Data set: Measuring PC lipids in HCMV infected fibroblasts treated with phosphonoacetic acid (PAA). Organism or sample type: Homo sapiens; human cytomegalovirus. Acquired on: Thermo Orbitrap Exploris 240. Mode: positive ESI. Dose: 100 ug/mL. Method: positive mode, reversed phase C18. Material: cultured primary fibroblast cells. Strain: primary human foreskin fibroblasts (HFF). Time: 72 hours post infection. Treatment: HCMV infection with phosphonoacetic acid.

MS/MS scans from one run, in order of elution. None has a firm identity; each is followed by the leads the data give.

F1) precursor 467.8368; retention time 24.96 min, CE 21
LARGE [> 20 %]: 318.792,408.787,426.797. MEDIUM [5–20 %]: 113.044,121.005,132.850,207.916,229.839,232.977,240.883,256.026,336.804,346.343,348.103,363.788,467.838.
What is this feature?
Reads as inorganic or metal-containing ion.

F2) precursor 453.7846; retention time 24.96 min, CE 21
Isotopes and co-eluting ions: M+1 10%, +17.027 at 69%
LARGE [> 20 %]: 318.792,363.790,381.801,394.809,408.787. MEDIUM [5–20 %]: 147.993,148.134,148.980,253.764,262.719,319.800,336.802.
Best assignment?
Reads as inorganic or metal-containing ion.

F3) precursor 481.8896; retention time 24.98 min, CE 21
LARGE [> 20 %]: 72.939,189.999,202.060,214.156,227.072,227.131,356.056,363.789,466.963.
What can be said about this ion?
Reads as inorganic or metal-containing ion. This scan alone may not settle the call.

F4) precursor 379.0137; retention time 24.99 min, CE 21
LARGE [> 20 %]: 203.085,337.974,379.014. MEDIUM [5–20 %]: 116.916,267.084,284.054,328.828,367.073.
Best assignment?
Reads as inorganic or metal-containing ion. This scan alone may not settle the call.

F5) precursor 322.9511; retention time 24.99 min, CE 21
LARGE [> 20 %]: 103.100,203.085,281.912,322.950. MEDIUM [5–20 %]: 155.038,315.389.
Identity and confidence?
Reads as inorganic or metal-containing ion. This scan alone may not settle the call.

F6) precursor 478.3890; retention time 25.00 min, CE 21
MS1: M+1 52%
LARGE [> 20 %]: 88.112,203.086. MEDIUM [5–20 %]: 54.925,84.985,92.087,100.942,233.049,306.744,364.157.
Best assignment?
Ion formula probably C29H52NO4+.

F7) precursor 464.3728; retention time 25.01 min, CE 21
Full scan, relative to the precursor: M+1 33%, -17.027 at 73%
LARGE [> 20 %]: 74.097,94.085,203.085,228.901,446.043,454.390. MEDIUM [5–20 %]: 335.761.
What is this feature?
The ion is C28H50NO4+. This scan alone may not settle the call.

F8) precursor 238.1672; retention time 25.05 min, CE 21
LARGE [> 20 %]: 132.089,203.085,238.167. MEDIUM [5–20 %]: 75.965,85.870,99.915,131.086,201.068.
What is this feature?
The ion is C18H21+. The selected precursor is its M+1 isotope peak.

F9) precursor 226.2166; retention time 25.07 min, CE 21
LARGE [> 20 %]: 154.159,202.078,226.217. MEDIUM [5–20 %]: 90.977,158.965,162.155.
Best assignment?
Ion formula probably C14H28NO+. This scan alone may not settle the call.

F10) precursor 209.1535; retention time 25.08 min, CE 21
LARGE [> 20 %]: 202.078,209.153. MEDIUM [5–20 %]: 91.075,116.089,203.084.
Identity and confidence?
Ion formula probably C13H21O2+. The spectrum may be mixed.

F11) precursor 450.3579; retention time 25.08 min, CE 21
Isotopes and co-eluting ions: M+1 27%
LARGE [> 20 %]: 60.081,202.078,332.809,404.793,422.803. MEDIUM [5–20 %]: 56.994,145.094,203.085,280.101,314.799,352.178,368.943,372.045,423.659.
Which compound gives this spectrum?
Ion formula probably C27H48NO4+. Much of the strong signal is not assigned to this ion.

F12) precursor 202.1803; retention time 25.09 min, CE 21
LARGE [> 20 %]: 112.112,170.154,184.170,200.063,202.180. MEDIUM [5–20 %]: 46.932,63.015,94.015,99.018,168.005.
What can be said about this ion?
Ion C11H24NO2+, likely [M+H]+ of C11H23NO2; structure open. This scan alone may not settle the call.
Assigned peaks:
- 112.112 = C7H14N+ (C4H10O2 lost)
- 170.154 = C10H20NO+ (CH4O lost)
- 184.170 = C11H22NO+ (H2O lost)
- 202.180 = C11H24NO2+ (precursor)
Structure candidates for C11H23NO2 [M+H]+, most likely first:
- 0.26 11-aminoundecanoicacid, NCCCCCCCCCCC(=O)O
- 0.74 none of these

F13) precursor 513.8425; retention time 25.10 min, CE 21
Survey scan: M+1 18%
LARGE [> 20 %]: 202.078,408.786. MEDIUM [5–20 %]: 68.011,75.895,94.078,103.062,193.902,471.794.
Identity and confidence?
Reads as inorganic or metal-containing ion. This scan alone may not settle the call.

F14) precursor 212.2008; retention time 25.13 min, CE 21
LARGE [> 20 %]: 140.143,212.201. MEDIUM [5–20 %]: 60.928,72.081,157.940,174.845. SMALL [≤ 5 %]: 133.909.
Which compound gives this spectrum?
Ion formula probably C13H26NO+.
Assigned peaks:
- 72.081 = C4H10N+ (C9H16O lost)
- 140.143 = C9H18N+ (C4H8O lost)
- 212.201 = C13H26NO+ (precursor)

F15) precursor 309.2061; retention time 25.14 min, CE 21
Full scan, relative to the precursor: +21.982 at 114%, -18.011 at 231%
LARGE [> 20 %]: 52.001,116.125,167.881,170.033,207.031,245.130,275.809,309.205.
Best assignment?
Ion formula probably C18H29O4+. This scan alone may not settle the call. Much of the strong signal is not assigned to this ion.

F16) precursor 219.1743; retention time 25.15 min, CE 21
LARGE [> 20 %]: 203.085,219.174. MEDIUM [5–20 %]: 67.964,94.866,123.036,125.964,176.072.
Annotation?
Ion formula probably C15H23O+. This scan alone may not settle the call.

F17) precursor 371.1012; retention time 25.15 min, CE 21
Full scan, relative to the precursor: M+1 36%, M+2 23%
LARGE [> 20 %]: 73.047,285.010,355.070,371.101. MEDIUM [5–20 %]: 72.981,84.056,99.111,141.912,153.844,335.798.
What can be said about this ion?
Reads as siloxane background ion.

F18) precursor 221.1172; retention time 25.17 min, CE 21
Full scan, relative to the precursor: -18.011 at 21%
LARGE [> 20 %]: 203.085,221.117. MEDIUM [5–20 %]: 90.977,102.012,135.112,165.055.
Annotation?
Ion formula probably C13H17O3+. May be an in-source fragment.

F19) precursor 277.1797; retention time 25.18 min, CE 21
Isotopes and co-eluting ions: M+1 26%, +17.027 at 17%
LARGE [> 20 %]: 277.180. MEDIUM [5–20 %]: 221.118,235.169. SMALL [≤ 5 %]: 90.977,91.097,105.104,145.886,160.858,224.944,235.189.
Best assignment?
Ion formula probably C17H25O3+.

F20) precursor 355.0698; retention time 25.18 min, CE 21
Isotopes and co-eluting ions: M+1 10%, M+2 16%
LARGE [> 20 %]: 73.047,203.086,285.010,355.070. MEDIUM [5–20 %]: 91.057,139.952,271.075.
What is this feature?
Reads as siloxane background ion.

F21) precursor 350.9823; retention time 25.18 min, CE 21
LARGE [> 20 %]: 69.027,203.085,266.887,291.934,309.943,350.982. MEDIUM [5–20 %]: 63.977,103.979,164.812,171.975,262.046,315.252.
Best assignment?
Reads as inorganic or metal-containing ion. This scan alone may not settle the call. The spectrum may be mixed.

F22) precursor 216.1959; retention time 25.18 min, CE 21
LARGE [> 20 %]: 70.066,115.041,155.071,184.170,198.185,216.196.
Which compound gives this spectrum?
Ion C12H26NO2+, likely [M+H]+ of C12H25NO2; structure open.
Assigned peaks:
- 70.066 = C4H8N+ (C8H18O2 lost)
- 184.170 = C11H22NO+ (CH4O lost)
- 198.185 = C12H24NO+ (H2O lost)
- 216.196 = C12H26NO2+ (precursor)

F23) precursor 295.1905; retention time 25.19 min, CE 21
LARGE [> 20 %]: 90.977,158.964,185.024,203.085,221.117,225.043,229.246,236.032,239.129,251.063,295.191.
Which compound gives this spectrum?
Ion formula probably C17H27O4+. This ion alone may not settle the call. Much of the strong signal is not assigned to this ion. The spectrum may be mixed.

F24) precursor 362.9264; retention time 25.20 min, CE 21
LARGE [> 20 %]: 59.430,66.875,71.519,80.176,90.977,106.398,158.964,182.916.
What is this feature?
Probably not a sample metabolite as such: salt cluster ion, C5HO6F6Na4+. This scan alone may not settle the call.

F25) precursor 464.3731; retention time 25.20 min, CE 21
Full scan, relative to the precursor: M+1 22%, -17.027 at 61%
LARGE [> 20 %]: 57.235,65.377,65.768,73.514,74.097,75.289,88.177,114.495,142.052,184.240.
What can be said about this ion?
The ion is C28H50NO4+. This scan alone may not settle the call. Much of the strong signal is not assigned to this ion.
